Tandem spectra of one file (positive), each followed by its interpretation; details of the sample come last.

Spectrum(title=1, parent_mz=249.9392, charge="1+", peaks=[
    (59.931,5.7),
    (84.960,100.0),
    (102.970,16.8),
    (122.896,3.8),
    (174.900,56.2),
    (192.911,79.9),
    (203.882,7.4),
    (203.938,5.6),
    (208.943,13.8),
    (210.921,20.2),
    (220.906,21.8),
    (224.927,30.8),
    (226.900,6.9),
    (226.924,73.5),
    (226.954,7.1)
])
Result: Reads as inorganic or metal-containing ion. (p = 0.80). Retention 12.5 min.

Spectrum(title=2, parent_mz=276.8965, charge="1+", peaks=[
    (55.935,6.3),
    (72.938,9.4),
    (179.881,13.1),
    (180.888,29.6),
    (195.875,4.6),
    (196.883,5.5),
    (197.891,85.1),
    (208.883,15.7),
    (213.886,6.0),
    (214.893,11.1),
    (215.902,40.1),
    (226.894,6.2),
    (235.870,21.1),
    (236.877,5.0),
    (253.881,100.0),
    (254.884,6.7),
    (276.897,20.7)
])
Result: Reads as inorganic or metal-containing ion. (p = 0.80). Retention 12.5 min.

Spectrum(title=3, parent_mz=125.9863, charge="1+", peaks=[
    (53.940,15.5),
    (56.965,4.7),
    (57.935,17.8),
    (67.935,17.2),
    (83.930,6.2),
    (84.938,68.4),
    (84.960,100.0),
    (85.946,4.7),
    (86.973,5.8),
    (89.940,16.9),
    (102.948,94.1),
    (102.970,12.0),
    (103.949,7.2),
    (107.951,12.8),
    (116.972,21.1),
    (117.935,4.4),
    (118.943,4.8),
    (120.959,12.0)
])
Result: Reads as inorganic or metal-containing ion. (p = 0.80). Retention 12.5 min.

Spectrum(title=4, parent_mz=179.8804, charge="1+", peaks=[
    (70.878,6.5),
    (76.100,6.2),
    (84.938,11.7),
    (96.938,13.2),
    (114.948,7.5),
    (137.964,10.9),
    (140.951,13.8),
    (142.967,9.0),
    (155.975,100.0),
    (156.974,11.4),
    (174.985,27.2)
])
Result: Reads as inorganic or metal-containing ion. (p = 0.80). Retention 12.5 min.

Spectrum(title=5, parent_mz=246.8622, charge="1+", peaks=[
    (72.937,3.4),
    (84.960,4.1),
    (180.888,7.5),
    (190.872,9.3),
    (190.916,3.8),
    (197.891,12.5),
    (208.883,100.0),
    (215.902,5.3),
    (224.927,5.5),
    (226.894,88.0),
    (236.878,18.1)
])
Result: Reads as inorganic or metal-containing ion. (p = 0.80). Retention 12.5 min.

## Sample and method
Sample origin: Mus musculus
MS platform: Q Exactive
Preparation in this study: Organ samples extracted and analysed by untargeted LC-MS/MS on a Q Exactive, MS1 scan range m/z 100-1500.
Sex: female
Study: ABX 3D Mouse Plates 22-28
